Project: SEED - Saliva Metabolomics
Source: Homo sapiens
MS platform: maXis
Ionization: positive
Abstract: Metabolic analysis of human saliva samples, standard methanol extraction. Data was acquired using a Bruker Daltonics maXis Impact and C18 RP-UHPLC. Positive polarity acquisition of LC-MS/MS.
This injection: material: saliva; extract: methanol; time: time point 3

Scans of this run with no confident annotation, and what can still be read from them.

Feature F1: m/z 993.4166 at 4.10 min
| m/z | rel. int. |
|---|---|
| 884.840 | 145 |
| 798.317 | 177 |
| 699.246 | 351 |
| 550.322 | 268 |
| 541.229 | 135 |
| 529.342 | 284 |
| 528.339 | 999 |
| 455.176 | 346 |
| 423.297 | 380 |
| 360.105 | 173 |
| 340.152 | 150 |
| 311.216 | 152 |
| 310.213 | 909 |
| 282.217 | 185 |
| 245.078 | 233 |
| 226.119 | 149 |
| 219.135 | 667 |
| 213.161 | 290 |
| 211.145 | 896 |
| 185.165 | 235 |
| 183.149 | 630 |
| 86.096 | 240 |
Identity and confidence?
Low-mass fragments fit 86.096 C5H12N+. Commonly read as 86.096 (leucine or isoleucine immonium), though other structures fit.

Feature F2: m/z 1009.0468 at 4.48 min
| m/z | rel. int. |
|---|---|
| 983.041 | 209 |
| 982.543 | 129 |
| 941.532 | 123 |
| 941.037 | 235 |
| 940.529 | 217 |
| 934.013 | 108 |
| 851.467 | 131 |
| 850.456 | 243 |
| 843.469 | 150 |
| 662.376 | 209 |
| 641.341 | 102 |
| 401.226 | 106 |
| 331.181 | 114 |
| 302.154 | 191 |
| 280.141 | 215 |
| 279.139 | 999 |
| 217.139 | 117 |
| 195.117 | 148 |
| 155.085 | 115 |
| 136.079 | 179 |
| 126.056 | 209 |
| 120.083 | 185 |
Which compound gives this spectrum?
Mass differences fit C2H5NO2 to 934.013. Low-mass fragments fit 126.056 C6H8NO2+.

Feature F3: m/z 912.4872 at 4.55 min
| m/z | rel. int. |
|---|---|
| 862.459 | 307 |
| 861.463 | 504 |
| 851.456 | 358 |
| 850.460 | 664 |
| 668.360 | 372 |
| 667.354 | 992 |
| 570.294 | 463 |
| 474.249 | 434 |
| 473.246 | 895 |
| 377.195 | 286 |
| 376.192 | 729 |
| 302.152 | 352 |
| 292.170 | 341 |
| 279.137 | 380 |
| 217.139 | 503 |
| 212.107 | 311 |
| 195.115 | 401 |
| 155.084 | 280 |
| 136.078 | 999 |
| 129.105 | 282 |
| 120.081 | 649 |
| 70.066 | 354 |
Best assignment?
Low-mass fragments fit 120.081 C8H10N+, 70.066 C4H8N+. Commonly read as 120.081 (phenylalanine immonium), 70.066 (proline immonium), though other structures fit.
